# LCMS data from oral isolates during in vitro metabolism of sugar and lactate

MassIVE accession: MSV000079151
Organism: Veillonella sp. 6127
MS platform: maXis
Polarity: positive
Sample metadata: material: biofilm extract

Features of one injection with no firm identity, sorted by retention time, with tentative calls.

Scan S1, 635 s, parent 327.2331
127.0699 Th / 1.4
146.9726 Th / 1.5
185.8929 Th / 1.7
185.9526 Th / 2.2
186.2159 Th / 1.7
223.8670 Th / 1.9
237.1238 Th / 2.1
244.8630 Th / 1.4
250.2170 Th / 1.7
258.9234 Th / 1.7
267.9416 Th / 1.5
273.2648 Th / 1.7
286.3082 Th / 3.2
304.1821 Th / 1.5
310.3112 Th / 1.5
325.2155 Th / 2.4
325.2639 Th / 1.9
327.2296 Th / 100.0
Composition C20H32NaO2+; not identified further. This ion alone may not settle the call.

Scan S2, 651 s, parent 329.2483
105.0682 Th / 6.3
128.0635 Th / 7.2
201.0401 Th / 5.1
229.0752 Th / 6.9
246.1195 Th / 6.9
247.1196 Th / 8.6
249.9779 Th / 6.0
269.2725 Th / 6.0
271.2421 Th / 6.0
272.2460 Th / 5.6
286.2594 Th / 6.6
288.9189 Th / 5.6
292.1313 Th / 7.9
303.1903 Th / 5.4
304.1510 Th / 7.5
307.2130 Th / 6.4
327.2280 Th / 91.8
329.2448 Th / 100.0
Candidate ion formulas, none certain: C22H33O2+ (score 0.08, explains 30%). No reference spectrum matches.

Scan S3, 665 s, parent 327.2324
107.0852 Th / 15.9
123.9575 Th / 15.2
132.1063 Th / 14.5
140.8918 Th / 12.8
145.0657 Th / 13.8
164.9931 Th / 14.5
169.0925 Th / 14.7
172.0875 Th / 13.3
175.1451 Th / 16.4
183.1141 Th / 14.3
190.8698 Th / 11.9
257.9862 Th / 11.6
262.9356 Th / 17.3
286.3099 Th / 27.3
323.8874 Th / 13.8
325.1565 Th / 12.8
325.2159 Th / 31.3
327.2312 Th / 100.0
Ion formula probably C20H32NaO2+. This ion alone may not settle the call.

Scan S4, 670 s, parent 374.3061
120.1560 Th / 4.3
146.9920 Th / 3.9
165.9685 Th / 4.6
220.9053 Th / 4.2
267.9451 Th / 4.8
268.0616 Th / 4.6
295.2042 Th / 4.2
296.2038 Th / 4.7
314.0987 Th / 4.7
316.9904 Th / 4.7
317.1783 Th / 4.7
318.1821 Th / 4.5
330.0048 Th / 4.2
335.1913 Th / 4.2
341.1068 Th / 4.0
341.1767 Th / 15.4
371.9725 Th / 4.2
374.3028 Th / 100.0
Ion formula probably C22H41NNaO2+. This ion alone may not settle the call.

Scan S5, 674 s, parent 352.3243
123.1160 Th / 8.4 "C9H15+"
135.1140 Th / 10.4
151.1139 Th / 8.7
151.1494 Th / 6.9 "C11H19+"
155.1045 Th / 7.9 "C9H15O2+"
159.1157 Th / 10.9 "C12H15+"
205.1641 Th / 7.6
265.9779 Th / 6.5
279.2340 Th / 8.6 "C18H31O2+ loss of C4H11N"
285.1715 Th / 14.7
303.1835 Th / 13.2
307.2981 Th / 11.4 "C21H39O+ loss of CH3NO"
317.2841 Th / 9.6 "C22H37O+ loss of H2O + NH3"
329.2100 Th / 8.1
332.2223 Th / 6.3
335.2932 Th / 100.0 "C22H39O2+ loss of NH3"
336.3001 Th / 30.5
352.3215 Th / 44.2 "C22H42NO2+ (precursor)"
Ion formula probably C22H42NO2+. Estimated probability 0.60.

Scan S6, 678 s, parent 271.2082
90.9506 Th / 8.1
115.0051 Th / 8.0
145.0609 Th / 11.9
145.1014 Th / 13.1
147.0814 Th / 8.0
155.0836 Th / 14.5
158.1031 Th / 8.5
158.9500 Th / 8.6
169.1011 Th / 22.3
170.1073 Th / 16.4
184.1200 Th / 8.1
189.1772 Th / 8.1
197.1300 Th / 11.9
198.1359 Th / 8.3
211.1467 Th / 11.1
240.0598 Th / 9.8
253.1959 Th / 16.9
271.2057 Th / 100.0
Ion formula probably C19H27O+. This scan alone may not settle the call.

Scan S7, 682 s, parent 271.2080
121.1068 Th / 10.4
129.0679 Th / 13.6 "C10H9+"
141.0680 Th / 12.0 "C11H9+"
143.0846 Th / 27.0 "C11H11+"
145.1003 Th / 55.4 "C11H13+"
155.0853 Th / 26.0 "C12H11+"
157.1015 Th / 40.4 "C12H13+"
160.1239 Th / 9.3
169.1003 Th / 17.5 "C13H13+"
171.1162 Th / 14.5 "C13H15+"
172.1198 Th / 11.3
183.1158 Th / 15.1 "C14H15+ loss of C5H12O"
185.1313 Th / 29.4 "C14H17+ loss of C5H10O"
195.1148 Th / 9.9
196.1296 Th / 9.6
197.1321 Th / 9.7 "C15H17+ loss of C4H10O"
269.2280 Th / 30.4
271.2053 Th / 100.0 "C19H27O+ (precursor)"
Ion formula probably C19H27O+. Estimated probability 0.59.

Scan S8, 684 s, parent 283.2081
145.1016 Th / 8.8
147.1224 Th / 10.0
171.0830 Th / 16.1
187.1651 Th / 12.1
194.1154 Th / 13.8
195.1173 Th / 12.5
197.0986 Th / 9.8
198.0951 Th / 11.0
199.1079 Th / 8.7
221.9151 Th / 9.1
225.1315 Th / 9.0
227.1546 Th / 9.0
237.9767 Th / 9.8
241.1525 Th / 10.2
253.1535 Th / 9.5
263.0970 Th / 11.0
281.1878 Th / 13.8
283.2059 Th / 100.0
Ion formula probably C20H27O+. This scan alone may not settle the call.

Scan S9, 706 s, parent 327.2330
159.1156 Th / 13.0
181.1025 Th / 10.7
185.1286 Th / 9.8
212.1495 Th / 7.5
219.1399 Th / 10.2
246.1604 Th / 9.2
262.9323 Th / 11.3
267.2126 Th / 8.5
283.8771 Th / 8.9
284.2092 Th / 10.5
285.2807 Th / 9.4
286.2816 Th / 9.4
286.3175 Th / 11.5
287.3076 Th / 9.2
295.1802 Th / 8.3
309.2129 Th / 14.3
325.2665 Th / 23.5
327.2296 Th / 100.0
Ion formula probably C22H31O2+.

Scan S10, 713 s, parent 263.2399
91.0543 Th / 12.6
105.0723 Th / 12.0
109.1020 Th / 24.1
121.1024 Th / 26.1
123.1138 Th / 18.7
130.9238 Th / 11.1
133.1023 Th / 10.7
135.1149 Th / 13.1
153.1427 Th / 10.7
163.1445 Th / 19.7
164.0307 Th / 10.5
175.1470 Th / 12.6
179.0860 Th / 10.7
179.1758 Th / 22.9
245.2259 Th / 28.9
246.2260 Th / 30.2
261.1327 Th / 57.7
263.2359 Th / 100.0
Ion formula probably C18H31O+.

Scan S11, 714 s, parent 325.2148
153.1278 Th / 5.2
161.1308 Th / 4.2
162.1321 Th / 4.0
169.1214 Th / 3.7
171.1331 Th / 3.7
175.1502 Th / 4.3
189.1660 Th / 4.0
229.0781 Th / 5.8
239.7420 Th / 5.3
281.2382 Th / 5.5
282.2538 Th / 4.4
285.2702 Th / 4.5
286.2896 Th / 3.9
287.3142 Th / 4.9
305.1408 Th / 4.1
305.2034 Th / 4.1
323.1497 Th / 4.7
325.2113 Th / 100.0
Ion formula probably C20H30NaO2+. This ion alone may not settle the call.

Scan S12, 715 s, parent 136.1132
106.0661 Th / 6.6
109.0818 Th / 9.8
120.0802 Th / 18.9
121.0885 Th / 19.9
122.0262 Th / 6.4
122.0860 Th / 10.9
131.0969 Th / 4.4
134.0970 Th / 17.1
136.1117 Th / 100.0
Composition C9H14N+; not identified further.

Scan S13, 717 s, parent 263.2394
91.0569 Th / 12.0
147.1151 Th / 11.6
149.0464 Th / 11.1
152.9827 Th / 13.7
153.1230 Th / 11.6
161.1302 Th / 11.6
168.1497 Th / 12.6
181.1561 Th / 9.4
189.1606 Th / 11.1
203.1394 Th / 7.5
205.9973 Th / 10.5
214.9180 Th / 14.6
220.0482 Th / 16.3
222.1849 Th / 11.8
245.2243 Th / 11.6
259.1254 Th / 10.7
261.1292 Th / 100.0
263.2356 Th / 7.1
Ion formula probably C18H31O+. This scan alone may not settle the call. Much of the strong signal is not assigned to this ion.

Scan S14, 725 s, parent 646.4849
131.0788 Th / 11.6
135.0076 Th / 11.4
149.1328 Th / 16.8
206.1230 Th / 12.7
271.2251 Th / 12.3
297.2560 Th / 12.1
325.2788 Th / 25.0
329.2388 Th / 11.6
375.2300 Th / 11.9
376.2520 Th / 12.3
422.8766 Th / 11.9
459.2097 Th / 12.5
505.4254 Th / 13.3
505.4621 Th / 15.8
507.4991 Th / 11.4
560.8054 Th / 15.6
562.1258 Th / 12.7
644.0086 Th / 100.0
Neutral losses: C2H8NO4P to 505.4621. Fragments with one fitting formula: 149.1328 C11H17+. Formula: undetermined. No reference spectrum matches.

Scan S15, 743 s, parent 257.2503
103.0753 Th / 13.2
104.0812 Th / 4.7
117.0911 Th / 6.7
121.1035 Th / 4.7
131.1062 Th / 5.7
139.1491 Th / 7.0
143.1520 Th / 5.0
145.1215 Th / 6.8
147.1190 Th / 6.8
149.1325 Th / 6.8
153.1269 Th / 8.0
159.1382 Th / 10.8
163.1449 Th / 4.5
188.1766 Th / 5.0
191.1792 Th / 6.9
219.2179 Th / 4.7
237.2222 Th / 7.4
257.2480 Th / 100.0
Ion formula probably C16H33O2+.

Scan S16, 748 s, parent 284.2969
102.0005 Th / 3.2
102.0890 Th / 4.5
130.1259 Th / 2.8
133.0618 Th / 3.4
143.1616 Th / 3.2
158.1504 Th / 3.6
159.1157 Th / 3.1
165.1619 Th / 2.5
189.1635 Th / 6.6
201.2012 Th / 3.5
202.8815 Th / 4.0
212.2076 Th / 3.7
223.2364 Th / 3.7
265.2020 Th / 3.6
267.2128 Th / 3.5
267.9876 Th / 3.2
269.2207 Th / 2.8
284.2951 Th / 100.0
Ion formula probably C18H38NO+. This scan alone may not settle the call.

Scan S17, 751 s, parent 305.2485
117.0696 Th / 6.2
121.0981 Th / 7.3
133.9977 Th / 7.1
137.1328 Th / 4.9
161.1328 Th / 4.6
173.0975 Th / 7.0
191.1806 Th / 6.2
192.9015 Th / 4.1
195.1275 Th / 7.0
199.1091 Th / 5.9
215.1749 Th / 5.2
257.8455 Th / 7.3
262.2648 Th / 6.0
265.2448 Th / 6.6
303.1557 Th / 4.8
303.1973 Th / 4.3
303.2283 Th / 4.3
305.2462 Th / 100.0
Composition C18H34NaO2+; not identified further. This ion alone may not settle the call.

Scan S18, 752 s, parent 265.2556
91.0515 Th / 4.7
95.0851 Th / 5.6 "C7H11+"
97.0968 Th / 4.7
111.1186 Th / 13.3
114.0977 Th / 5.4
121.1008 Th / 7.4 "C9H13+"
135.1174 Th / 10.7 "C10H15+"
138.1414 Th / 4.7
139.1115 Th / 4.9 "C9H15O+"
149.1307 Th / 12.0 "C11H17+"
163.1486 Th / 9.3 "C12H19+"
165.1613 Th / 6.5
197.1957 Th / 4.9
247.1728 Th / 4.9
247.2411 Th / 42.9 "C18H31+ loss of H2O"
248.2471 Th / 10.8
252.8728 Th / 5.0
265.2525 Th / 100.0 "C18H33O+ (precursor)"
Ion formula probably C18H33O+. Estimated probability 0.86.

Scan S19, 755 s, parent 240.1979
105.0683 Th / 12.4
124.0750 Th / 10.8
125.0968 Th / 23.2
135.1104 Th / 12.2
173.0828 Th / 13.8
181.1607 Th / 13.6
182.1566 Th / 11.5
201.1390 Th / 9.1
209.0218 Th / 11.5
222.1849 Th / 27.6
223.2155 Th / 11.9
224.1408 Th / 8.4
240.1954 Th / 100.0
Ion formula probably C14H26NO2+. This scan alone may not settle the call.

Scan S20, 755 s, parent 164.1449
103.0504 Th / 6.0
106.0621 Th / 6.1
108.0823 Th / 6.9 "C7H10N+ loss of C4H8"
120.0754 Th / 4.3
121.0894 Th / 10.6
132.0787 Th / 5.8
134.0979 Th / 27.2 "C9H12N+ loss of C2H6"
135.1038 Th / 60.7
136.1093 Th / 11.2
137.1072 Th / 5.8
148.1138 Th / 6.0
148.1646 Th / 6.0
149.1211 Th / 11.5
153.0755 Th / 6.6
162.1120 Th / 4.9
164.1429 Th / 100.0 "C11H18N+ (precursor)"
C11H18N+; most likely C11H17N as [M+H]+. No structure assigned. This scan alone may not settle the call. Estimated probability 0.91.

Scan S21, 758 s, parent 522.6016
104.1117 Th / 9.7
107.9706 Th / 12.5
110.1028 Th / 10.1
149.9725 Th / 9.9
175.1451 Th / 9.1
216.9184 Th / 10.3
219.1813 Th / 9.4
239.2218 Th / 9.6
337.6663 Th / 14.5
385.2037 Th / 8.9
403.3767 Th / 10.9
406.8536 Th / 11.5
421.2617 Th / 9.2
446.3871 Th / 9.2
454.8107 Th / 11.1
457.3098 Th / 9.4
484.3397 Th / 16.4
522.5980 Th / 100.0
Ion formula probably C36H76N+. This scan alone may not settle the call.

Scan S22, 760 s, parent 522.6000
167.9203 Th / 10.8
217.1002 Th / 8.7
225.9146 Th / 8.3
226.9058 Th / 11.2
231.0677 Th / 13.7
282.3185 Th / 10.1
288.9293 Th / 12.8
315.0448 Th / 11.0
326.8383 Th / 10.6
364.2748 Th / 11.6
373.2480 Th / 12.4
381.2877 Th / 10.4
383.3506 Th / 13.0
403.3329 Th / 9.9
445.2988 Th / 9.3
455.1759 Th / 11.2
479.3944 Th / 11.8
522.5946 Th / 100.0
Ion formula probably C36H76N+. This scan alone may not settle the call. Much of the strong signal is not assigned to this ion.

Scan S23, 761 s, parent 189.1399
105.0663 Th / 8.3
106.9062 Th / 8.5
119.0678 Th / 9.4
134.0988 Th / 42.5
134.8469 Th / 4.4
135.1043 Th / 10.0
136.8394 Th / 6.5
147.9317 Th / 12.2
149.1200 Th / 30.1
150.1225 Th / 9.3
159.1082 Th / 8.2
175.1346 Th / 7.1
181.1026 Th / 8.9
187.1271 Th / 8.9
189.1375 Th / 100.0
Composition C12H17N2+; not identified further. This scan alone may not settle the call.

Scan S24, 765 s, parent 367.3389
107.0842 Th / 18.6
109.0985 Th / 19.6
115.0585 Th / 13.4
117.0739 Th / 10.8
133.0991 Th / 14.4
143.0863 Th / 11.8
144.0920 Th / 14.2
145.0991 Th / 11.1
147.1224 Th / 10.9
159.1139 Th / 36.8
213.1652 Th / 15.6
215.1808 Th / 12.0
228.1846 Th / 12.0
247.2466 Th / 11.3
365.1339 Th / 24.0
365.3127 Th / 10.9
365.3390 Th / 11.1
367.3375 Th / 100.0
Ion formula probably C27H43+. This scan alone may not settle the call.

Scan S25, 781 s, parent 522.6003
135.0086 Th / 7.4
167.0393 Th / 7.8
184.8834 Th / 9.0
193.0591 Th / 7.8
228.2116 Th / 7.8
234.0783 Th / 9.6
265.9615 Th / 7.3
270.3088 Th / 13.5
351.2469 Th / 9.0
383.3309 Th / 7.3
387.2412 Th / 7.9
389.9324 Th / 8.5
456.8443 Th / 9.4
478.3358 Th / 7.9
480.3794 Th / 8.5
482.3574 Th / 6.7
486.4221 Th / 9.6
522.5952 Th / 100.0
Ion formula probably C36H76N+. This scan alone may not settle the call.
